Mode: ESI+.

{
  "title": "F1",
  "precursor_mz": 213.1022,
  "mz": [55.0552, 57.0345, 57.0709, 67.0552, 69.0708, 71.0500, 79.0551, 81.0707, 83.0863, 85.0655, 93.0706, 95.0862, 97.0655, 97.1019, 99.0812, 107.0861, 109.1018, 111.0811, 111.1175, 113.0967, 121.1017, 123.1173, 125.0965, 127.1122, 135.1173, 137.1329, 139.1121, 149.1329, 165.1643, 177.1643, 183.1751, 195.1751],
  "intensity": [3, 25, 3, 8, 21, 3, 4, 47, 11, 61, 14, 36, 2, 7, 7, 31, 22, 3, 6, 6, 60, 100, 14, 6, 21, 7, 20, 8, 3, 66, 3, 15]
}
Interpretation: By mass alone: 121.1017 C9H13+, 107.0861 C8H11+, 95.0862 C7H11+, 85.0655 C5H9O+, 81.0707 C6H9+. Retention time: 18.8 min.

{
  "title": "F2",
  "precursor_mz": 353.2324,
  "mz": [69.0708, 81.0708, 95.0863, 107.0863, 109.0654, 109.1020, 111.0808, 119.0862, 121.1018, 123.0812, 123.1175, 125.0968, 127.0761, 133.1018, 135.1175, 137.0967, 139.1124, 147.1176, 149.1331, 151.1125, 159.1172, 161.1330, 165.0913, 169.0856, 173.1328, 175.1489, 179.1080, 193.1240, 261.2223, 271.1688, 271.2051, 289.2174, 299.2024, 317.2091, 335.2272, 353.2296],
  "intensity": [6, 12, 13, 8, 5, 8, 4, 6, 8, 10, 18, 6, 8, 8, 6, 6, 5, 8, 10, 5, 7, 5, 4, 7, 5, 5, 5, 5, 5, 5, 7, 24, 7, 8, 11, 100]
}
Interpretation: Losses from the precursor: 3 H2O to 299.2024, CH2O2 + H2O to 289.2174. By mass alone: 149.1331 C11H17+, 123.1175 C9H15+, 123.0812 C8H11O+, 95.0863 C7H11+, 81.0708 C6H9+. Formula candidates: C20H33O5+ (score 0.34, explains 81%). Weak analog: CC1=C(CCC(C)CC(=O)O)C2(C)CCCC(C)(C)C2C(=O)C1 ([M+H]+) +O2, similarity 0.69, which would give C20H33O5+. Retention time: 18.4 min.

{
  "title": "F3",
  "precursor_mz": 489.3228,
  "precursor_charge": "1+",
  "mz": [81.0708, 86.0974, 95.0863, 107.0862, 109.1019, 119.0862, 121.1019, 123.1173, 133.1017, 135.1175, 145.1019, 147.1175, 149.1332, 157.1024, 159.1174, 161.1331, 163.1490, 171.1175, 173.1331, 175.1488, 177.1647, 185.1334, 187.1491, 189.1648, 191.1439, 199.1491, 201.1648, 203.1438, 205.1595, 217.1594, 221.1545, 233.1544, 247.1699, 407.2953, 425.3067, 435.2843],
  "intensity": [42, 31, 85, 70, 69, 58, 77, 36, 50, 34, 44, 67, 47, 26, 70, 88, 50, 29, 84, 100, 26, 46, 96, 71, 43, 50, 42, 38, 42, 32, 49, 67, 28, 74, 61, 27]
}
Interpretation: Losses from the precursor: CH2O2 + H2O to 425.3067. By mass alone: 173.1331 C13H17+, 161.1331 C12H17+, 121.1019 C9H13+, 107.0862 C8H11+, 95.0863 C7H11+. Retention time: 18.7 min.

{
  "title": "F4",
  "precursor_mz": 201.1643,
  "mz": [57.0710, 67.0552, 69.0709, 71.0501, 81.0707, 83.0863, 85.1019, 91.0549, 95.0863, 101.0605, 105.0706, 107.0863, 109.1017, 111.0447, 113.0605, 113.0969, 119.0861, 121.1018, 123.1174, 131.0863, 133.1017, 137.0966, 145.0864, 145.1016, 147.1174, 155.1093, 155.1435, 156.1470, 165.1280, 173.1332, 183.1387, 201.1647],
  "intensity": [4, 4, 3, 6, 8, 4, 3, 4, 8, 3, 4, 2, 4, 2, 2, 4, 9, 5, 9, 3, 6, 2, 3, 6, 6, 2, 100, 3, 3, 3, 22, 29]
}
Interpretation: Fragment formulas: 123.1174 C9H15+, 119.0861 C9H11+, 95.0863 C7H11+. Tentative composition C15H21+. Some main peaks are unassigned, so the spectrum may be mixed. Retention time: 18.5 min.

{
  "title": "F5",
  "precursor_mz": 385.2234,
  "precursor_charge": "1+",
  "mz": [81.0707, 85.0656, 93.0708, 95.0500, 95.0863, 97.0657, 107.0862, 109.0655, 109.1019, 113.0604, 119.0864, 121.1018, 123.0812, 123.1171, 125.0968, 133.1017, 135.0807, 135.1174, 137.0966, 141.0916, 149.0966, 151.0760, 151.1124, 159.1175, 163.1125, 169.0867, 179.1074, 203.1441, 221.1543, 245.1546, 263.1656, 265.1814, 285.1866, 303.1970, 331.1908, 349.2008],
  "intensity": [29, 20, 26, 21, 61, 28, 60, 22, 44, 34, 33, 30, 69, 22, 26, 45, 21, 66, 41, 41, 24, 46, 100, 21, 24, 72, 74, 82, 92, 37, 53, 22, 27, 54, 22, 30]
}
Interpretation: Fragments: 221.1543 C14H21O2+, 203.1441 C14H19O+, 151.1124 C10H15O+. C20H33O7+; most likely C20H32O7 as [M+H]+. No structure assigned. Confidence 0.79. Retention time: 18.5 min.

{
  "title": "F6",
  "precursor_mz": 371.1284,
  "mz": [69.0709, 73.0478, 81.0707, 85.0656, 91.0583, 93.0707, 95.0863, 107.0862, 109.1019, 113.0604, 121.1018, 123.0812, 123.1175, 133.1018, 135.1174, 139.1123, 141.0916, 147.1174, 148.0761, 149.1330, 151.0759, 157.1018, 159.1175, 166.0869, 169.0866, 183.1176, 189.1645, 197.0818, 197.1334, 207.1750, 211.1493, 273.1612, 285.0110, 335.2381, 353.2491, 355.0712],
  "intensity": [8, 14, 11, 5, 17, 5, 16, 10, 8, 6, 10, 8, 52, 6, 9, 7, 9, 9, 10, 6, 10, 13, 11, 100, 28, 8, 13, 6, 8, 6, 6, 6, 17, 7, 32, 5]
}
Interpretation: By mass alone: 159.1175 C12H15+, 157.1018 C12H13+, 123.1175 C9H15+, 95.0863 C7H11+, 81.0707 C6H9+. Retention time: 18.7 min.

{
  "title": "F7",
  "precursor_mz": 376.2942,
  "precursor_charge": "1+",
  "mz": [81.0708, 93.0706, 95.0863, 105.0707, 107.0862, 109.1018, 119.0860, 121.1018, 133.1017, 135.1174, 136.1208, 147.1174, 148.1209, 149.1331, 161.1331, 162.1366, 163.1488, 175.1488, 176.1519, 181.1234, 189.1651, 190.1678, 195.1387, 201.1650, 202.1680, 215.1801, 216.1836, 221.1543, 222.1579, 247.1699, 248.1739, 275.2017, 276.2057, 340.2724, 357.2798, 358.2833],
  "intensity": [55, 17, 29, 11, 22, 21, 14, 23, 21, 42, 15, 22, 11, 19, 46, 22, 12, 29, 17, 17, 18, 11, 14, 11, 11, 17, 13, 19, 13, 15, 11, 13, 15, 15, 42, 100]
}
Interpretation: By mass alone: 161.1331 C12H17+, 135.1174 C10H15+, 121.1018 C9H13+, 95.0863 C7H11+, 81.0708 C6H9+. Retention time: 18.7 min.

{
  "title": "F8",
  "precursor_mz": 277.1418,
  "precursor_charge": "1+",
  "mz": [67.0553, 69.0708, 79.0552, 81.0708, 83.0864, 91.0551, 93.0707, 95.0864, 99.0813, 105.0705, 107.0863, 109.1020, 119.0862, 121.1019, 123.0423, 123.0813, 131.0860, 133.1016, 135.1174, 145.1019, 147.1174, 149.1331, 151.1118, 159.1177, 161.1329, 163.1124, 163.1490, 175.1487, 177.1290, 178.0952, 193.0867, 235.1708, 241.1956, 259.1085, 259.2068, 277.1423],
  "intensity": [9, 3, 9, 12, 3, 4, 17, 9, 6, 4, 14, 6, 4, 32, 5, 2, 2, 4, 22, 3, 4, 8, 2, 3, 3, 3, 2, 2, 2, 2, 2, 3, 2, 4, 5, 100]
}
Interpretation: Main product ions: 135.1174 C10H15+, 121.1019 C9H13+, 107.0863 C8H11+, 93.0707 C7H9+, 81.0708 C6H9+, 67.0553 C5H7+. C14H22NaO4+; most likely C14H22O4 as [M+Na]+. No structure assigned. Confidence 0.88. Retention time: 18.4 min.

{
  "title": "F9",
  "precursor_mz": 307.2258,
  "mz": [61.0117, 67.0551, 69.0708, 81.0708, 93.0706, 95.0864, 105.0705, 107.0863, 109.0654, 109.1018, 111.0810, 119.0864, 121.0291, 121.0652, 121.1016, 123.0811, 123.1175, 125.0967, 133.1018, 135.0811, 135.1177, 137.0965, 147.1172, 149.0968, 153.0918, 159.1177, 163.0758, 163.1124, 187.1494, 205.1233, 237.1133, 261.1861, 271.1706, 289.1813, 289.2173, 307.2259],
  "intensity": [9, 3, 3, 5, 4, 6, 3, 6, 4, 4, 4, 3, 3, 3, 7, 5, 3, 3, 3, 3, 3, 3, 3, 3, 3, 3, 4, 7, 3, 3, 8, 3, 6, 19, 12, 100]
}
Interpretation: By mass alone: 163.1124 C11H15O+, 123.0811 C8H11O+, 121.1016 C9H13+, 107.0863 C8H11+, 95.0864 C7H11+. Retention time: 18.7 min.

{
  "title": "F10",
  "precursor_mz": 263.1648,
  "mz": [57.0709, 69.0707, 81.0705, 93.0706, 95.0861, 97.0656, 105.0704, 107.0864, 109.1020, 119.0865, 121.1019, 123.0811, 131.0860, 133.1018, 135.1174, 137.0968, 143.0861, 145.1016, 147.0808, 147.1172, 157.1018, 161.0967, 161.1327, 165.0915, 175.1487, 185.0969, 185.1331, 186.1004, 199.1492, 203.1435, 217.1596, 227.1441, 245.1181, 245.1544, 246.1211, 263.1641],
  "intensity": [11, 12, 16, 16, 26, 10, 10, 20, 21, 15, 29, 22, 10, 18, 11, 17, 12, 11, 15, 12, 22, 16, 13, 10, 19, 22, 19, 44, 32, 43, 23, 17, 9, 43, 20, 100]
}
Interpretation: Losses from the precursor: H2O to 245.1544, CH2O2 to 217.1596, C2H4O2 to 203.1435, CH2O2 + H2O to 199.1492. Fragment formulas: 245.1544 C16H21O2+, 203.1435 C14H19O+. Composition C16H23O3+; not identified further. Confidence 1.00. Retention time: 18.6 min.

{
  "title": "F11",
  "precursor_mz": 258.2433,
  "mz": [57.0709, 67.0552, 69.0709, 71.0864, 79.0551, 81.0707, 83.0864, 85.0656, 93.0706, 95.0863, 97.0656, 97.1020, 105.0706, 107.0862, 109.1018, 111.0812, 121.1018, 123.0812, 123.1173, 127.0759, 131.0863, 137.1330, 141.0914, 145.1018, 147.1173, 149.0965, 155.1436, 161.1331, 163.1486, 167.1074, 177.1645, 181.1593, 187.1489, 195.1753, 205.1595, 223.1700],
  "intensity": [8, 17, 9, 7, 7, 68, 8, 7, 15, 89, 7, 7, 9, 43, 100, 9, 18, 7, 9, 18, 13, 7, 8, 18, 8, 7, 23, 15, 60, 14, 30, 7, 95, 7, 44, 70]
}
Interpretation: Main product ions: 163.1486 C12H19+, 109.1018 C8H13+, 95.0863 C7H11+, 81.0707 C6H9+. Tentative composition C15H32NO2+. Confidence 0.87. Retention time: 18.8 min.

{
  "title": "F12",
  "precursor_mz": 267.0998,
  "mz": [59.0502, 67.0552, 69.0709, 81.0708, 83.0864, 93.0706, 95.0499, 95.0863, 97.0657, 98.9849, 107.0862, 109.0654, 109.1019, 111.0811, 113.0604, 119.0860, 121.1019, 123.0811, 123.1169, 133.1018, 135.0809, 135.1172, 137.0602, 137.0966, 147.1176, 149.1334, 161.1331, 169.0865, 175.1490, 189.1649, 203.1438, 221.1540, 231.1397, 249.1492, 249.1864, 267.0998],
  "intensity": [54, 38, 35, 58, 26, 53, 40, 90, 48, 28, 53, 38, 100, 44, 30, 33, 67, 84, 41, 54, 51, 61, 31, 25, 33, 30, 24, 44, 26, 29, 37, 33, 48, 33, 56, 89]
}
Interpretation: By mass alone: 123.0811 C8H11O+, 121.1019 C9H13+, 109.1019 C8H13+, 95.0863 C7H11+, 81.0708 C6H9+. Formula candidates: C10H20O6P+ (score 0.61, explains 85%). The first would be C10H19O6P as [M+H]+. Retention time: 18.5 min.

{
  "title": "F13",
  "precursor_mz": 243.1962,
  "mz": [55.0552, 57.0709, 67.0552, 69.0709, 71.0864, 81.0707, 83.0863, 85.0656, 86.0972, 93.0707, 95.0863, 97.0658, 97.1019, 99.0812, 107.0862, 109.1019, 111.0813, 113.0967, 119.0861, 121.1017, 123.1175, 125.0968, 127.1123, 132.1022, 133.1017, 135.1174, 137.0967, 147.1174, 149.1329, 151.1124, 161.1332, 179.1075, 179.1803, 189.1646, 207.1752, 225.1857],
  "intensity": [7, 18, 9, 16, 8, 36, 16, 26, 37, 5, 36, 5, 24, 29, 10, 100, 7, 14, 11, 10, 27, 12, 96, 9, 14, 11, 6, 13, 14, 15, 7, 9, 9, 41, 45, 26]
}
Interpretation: Losses from the precursor: H2O to 225.1857, 2 H2O to 207.1752, 3 H2O to 189.1646. By mass alone: 127.1123 C8H15O+, 109.1019 C8H13+, 99.0812 C6H11O+, 95.0863 C7H11+, 81.0707 C6H9+. Retention time: 18.5 min.

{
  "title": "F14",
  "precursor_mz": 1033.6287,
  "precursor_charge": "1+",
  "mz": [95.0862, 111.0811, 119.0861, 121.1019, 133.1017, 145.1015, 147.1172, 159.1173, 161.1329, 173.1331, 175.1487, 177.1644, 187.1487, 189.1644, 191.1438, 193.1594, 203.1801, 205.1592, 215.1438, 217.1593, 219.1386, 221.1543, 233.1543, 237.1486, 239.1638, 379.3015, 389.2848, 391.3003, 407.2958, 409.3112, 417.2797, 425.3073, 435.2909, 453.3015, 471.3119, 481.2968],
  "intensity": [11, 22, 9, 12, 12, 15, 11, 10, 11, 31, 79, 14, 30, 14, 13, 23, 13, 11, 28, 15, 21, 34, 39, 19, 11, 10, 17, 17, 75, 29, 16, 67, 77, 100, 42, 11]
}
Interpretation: Assigned ions: 453.3015 C29H41O4+, 435.2909 C29H39O3+, 175.1487 C13H19+. Tentative composition C60H89O14+. Confidence 0.78. Retention time: 18.5 min.

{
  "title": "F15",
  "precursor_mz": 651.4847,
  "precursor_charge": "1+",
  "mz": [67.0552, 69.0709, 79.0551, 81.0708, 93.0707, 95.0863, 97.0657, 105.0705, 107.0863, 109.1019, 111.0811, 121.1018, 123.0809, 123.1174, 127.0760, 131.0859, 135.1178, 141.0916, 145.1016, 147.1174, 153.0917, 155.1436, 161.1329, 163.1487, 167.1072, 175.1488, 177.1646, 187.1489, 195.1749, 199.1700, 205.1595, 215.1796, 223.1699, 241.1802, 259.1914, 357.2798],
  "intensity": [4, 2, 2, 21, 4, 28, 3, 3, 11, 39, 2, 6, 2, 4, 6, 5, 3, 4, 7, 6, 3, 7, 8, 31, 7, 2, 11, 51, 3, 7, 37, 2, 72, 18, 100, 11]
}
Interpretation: Formula candidates: C38H67O8+ (score 0.86, explains 100%). The first would be C38H66O8 as [M+H]+. Assuming C38H67O8+: main product ions: 259.1914 C14H27O4+, 223.1699 C14H23O2+, 187.1489 C14H19+, 109.1019 C8H13+. Retention time: 18.8 min.

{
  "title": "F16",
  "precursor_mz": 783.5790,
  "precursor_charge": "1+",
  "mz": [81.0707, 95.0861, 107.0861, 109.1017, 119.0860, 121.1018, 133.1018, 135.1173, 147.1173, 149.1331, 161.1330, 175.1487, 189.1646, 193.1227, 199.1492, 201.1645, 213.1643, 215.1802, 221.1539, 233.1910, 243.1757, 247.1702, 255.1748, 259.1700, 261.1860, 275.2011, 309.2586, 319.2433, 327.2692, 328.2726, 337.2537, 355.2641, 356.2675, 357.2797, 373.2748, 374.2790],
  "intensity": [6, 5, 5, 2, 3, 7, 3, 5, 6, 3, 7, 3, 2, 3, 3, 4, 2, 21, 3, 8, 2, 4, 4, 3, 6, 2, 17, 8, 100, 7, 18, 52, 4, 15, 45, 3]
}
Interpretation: By mass alone: 161.1330 C12H17+, 147.1173 C11H15+, 121.1018 C9H13+, 107.0861 C8H11+, 81.0707 C6H9+. Retention time: 18.7 min.

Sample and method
Source given for the study: C57BL/6
Mass spectrometer: Q-Exactive
Study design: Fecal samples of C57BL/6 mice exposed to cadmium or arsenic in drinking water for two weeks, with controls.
Sample metadata: method: nanoLC Q-Exactive positive DDA
Title: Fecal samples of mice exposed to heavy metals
